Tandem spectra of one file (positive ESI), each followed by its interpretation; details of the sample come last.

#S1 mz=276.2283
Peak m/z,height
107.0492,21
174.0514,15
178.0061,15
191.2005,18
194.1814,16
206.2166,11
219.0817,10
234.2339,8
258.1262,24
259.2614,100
Ion formula C16H31NNaO+; adduct and structure open. Another ion of the same compound would help confirm this. Some main peaks are unassigned, so the spectrum may be mixed. Retention 20.6 min.

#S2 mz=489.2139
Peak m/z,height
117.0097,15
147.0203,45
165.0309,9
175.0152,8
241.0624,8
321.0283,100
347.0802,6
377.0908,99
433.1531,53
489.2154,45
Neutral losses: C4H8 to 433.1531. Tentative formulas, best first: C23H39O7P2+ 0.40; C28H35NaO4P+ 0.10. Retention 20.7 min.

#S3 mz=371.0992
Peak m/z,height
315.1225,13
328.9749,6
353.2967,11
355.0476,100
Likely siloxane background ion. A better scan would help confirm this. (p = 0.93). Retention 20.7 min.

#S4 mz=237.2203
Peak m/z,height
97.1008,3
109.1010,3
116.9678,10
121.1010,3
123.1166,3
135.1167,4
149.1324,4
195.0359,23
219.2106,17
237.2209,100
Ion formula C16H29O+; adduct and structure open. (p = 0.99). Retention 20.8 min.
Peaks: 97.1008 C7H13+ loss of C9H16O | 109.1010 C8H13+ loss of C8H16O | 121.1010 C9H13+ loss of C7H16O | 123.1166 C9H15+ loss of C7H14O | 135.1167 C10H15+ loss of C6H14O | 149.1324 C11H17+ loss of C5H12O | 219.2106 C16H27+ loss of H2O | 237.2209 precursor

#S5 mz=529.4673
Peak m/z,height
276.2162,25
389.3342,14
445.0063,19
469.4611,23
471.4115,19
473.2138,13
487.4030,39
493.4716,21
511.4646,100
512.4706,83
Ion formula C32H62N2NaO2+; adduct and structure open. Another ion of the same compound would help confirm this. Retention 20.8 min.

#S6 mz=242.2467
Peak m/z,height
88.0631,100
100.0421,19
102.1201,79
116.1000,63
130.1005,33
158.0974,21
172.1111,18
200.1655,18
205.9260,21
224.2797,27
Best ion formula, uncertain: C15H32NO+. A better scan would help confirm this. Some main peaks are unassigned, so the spectrum may be mixed. Retention 20.9 min.

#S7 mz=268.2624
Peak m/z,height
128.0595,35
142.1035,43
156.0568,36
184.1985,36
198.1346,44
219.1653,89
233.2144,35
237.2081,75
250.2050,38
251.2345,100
Best ion formula, uncertain: C17H34NO+. Some main peaks are unassigned, so the spectrum may be mixed. Retention 20.9 min.

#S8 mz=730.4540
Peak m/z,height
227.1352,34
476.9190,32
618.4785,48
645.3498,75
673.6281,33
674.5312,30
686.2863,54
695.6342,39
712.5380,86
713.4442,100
Best ion formula, uncertain: C40H70Cl2NO6+. Another ion of the same compound would help confirm this. Some main peaks are unassigned, so the spectrum may be mixed. Retention 21.0 min.

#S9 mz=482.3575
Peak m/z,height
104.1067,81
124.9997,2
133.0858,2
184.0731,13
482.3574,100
Probably LPC O-16:0, C24H52NO6P, as [M+H]+. (p = 0.83). Retention 21.0 min.
Peaks: 104.1067 C5H14NO+ | 184.0731 C5H15NO4P+ | 482.3574 precursor

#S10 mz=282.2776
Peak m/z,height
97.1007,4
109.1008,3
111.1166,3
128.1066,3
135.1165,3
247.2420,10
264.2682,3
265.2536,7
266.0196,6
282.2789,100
A weak lead: FA 18:1 amide, C18H35NO, [M+H]+. (p = 0.56). Retention 21.1 min.
Peaks: 97.1007 C7H13+ loss of C11H23NO | 109.1008 C8H13+ loss of C10H23NO | 111.1166 C8H15+ loss of C10H21NO | 128.1066 C7H14NO+ loss of C11H22 | 135.1165 C10H15+ loss of C8H21NO | 247.2420 C18H31+ loss of H2O + NH3 | 264.2682 C18H34N+ loss of H2O | 282.2789 precursor

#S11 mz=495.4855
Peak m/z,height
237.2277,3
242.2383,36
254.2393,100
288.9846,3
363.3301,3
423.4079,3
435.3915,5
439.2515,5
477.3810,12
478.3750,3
Best ion formula, uncertain: C31H63N2O2+. A better scan would help confirm this. Some main peaks are unassigned, so the spectrum may be mixed. Retention 21.1 min.

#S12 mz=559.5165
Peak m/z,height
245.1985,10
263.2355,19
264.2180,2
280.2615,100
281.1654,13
Best ion formula, uncertain: C36H67N2O2+. Retention 21.2 min.

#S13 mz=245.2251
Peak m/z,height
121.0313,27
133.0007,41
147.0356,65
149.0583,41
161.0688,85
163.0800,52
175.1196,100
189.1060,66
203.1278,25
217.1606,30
Best ion formula, uncertain: C18H29+. Another ion of the same compound would help confirm this. Some main peaks are unassigned, so the spectrum may be mixed. Retention 21.2 min.

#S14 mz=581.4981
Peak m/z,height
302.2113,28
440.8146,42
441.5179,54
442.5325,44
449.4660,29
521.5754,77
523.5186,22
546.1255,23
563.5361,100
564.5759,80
Best ion formula, uncertain: C36H66N2NaO2+. Another ion of the same compound would help confirm this. Retention 21.3 min.

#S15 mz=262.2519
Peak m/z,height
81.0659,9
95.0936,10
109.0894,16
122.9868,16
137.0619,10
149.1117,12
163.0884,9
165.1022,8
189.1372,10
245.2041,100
Ion formula C18H32N+; adduct and structure open. A better scan would help confirm this. Some main peaks are unassigned, so the spectrum may be mixed. Retention 21.3 min.

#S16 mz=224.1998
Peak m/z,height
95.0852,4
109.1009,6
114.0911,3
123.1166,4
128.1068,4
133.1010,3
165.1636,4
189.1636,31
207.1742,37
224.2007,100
A weak lead: FA 14:2 amide, C14H25NO, [M+H]+. (p = 0.75). Retention 21.3 min.
Peaks: 95.0852 C7H11+ loss of C7H15NO | 109.1009 C8H13+ loss of C6H13NO | 114.0911 C6H12NO+ loss of C8H14 | 123.1166 C9H15+ loss of C5H11NO | 128.1068 C7H14NO+ loss of C7H12 | 165.1636 C12H21+ loss of C2H5NO | 189.1636 C14H21+ loss of H2O + NH3 | 207.1742 C14H23O+ loss of NH3 | 224.2007 precursor

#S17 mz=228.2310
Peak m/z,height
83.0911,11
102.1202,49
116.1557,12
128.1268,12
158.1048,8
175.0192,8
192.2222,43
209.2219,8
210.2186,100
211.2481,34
Best ion formula, uncertain: C14H30NO+. Some main peaks are unassigned, so the spectrum may be mixed. Retention 21.6 min.

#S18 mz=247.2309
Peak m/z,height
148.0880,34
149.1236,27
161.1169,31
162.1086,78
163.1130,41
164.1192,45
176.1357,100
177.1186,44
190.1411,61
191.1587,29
Unknown. Retention 21.6 min.

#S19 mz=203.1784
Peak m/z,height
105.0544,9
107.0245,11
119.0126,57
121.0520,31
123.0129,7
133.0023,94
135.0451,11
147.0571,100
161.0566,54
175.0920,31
Ion formula C15H23+; adduct and structure open. A better scan would help confirm this. Some main peaks are unassigned, so the spectrum may be mixed. Retention 21.7 min.

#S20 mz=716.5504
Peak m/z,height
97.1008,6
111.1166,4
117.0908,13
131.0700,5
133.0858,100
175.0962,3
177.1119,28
[M+NH4]+ of C36H74O12; a weak lead is CCCCCCCCCCCCCCOCCOCCOCCOCCOCCOCCOCCOCCOCCOCCOCCO or something close to it. Likely class: Organooxygen compounds. (p = 0.52). Retention 21.8 min.
Peaks: 97.1008 C7H13+ | 117.0908 C6H13O2+ | 131.0700 C6H11O3+ | 133.0858 C6H13O3+ | 177.1119 C8H17O4+
Possible structures for C36H74O12 [M+NH4]+ (probability): CCCCCCCCCCCCCCOCCOCCOCCOCCOCCOCCOCCOCCOCCOCCOCCO: 0.52 | other: 0.48

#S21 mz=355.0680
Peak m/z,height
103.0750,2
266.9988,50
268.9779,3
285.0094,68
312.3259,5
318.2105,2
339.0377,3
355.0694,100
Likely siloxane background ion. (p = 0.95). Retention 21.9 min.

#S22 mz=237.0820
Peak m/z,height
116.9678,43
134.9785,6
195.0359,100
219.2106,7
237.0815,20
Reads as calcium adduct ion (CaC8H21O3S+). (p = 0.93). Retention 21.9 min.

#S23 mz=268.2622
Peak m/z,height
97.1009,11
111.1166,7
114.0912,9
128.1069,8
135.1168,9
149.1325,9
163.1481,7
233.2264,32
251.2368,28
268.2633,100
A weak lead: FA 17:1 amide, C17H33NO, [M+H]+. (p = 0.60). Retention 22.0 min.
Peaks: 97.1009 C7H13+ loss of C10H21NO | 111.1166 C8H15+ loss of C9H19NO | 114.0912 C6H12NO+ loss of C11H22 | 128.1069 C7H14NO+ loss of C10H20 | 135.1168 C10H15+ loss of C7H19NO | 233.2264 C17H29+ loss of H2O + NH3 | 251.2368 C17H31O+ loss of NH3 | 268.2633 precursor

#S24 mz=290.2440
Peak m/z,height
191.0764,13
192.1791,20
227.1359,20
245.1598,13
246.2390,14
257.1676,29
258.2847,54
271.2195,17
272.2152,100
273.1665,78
Ion formula C17H33NNaO+; adduct and structure open. Another ion of the same compound would help confirm this. Some main peaks are unassigned, so the spectrum may be mixed. Retention 22.1 min.

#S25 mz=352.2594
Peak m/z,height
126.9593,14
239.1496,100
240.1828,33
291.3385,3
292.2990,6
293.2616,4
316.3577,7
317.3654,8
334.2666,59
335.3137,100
Ion formula C22H35NNaO+; adduct and structure open. Another ion of the same compound would help confirm this. Some main peaks are unassigned, so the spectrum may be mixed. Retention 22.2 min.

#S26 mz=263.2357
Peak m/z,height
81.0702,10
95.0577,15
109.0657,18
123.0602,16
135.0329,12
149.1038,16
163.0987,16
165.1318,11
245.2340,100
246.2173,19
Ion formula C18H31O+; adduct and structure open. A better scan would help confirm this. Some main peaks are unassigned, so the spectrum may be mixed. Retention 22.2 min.

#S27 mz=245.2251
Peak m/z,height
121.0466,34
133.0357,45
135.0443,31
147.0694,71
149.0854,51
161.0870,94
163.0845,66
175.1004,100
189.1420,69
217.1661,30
Best ion formula, uncertain: C18H29+. Another ion of the same compound would help confirm this. Some main peaks are unassigned, so the spectrum may be mixed. Retention 22.3 min.

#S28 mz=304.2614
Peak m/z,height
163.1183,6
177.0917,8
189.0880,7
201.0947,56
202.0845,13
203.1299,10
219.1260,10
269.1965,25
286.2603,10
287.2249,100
Best ion formula, uncertain: C20H34NO+. Retention 22.3 min.

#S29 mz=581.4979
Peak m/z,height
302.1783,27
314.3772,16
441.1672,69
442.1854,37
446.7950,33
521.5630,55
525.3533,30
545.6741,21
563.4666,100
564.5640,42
Best ion formula, uncertain: C36H66N2NaO2+. Another ion of the same compound would help confirm this. Retention 22.3 min.

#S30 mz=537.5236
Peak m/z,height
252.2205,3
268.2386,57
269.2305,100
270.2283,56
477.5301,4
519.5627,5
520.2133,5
Best ion formula, uncertain: C34H67N2O2+. What was isolated is the M+2 isotope of that ion. Retention 22.5 min.

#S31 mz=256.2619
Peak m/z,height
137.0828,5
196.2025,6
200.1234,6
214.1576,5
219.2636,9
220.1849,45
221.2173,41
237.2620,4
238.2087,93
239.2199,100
Best ion formula, uncertain: C16H34NO+. A better scan would help confirm this. Some main peaks are unassigned, so the spectrum may be mixed. Retention 22.6 min.

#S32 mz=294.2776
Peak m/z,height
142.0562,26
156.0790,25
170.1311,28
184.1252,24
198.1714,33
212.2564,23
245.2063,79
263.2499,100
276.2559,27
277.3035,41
Ion formula C19H36NO+; adduct and structure open. A better scan would help confirm this. Some main peaks are unassigned, so the spectrum may be mixed. Retention 22.6 min.

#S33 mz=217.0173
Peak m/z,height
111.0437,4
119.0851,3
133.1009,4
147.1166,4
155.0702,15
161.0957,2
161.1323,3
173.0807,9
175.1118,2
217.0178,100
Low-mass fragments fit 111.0437 C6H7O2+. Retention 22.6 min.

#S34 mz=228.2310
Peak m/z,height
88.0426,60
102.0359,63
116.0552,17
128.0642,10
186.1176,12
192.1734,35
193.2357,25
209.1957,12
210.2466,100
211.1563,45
No annotation. Retention 22.7 min.

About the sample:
Species: Homo sapiens
MS platform: LTQ Orbitrap Velos
Sample: method: lipidomics, positive mode; material: Calu-3 2B4 cells; treatment: MERS-CoV delta35 mutant infection; time: 18 hours
Data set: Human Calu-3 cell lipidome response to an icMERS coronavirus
